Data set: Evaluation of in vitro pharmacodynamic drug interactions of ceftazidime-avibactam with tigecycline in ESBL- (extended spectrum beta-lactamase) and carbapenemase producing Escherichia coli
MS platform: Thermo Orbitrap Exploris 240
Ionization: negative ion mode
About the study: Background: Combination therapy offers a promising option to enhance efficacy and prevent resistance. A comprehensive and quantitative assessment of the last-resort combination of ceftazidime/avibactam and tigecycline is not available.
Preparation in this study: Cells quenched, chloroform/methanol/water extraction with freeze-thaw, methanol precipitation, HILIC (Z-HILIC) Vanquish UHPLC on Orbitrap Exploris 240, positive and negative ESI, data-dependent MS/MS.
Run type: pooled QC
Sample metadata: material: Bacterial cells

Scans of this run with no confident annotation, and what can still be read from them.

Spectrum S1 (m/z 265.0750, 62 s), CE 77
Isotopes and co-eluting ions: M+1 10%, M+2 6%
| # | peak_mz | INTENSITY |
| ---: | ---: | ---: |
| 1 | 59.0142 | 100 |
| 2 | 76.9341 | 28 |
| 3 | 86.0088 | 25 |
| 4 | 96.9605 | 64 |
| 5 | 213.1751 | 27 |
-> Ion formula probably C10H17O6S-.
Peak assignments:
96.9605: HO4S-
59.0142: C2H3O2-

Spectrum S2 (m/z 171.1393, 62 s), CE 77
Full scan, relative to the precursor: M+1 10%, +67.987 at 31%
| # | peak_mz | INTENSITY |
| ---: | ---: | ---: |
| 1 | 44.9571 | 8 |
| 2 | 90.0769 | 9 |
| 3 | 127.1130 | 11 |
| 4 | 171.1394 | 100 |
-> C10H19O2-; most likely C10H20O2 as [M-H]-. No structure assigned.

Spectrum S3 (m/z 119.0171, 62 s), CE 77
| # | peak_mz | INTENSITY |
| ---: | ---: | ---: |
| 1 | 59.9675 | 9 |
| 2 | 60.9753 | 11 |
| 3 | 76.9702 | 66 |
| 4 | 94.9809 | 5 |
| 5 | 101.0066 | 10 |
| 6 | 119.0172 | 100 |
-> Ion formula probably C4H7O2S-. Likely class: Sulfonyls. The spectrum may be mixed.
Peak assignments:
119.0172: C4H7O2S- precursor
101.0066: C4H5OS- (H2O lost)
76.9702: CHO2S- (C3H6 lost)
60.9753: CHOS- (C3H6O lost)

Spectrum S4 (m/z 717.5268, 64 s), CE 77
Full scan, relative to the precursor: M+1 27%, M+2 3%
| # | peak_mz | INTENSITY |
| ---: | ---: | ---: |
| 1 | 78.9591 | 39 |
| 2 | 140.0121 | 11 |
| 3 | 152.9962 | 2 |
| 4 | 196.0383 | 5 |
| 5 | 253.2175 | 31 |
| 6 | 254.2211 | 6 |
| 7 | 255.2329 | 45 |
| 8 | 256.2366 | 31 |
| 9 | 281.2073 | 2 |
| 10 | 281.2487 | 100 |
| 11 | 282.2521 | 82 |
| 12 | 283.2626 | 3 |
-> Likely the lipid PE 34:1 (C39H76NO8P, [M-H]-). The selected precursor is its M+1 isotope peak.

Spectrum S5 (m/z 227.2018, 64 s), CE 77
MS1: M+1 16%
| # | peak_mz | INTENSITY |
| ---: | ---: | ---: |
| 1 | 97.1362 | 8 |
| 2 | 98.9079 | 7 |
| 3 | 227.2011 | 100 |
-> Ion formula C14H27O2-; adduct and structure open. This scan alone may not settle the call.

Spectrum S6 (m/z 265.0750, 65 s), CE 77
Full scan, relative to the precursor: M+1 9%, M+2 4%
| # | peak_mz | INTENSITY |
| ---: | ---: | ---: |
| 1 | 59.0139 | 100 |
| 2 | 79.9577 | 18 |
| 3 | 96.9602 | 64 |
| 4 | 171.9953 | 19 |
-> Ion formula C10H17O6S-; adduct and structure open. This scan alone may not settle the call.
Peak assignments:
96.9602: HO4S-
59.0139: C2H3O2-

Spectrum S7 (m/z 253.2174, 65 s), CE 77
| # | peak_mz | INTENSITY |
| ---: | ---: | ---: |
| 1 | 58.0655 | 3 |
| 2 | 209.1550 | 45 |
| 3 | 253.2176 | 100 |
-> C16H29O2-; most likely C16H30O2 as [M-H]-. No structure assigned. This scan alone may not settle the call. The spectrum may be mixed.
Peak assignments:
253.2176: C16H29O2- precursor
209.1550: C13H21O2- (C3H8 lost)

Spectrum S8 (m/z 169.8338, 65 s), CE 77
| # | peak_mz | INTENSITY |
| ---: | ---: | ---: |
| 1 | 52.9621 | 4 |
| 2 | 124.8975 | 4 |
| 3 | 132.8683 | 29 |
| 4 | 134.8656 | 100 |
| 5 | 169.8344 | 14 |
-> Reads as inorganic or metal-containing ion. This scan alone may not settle the call.
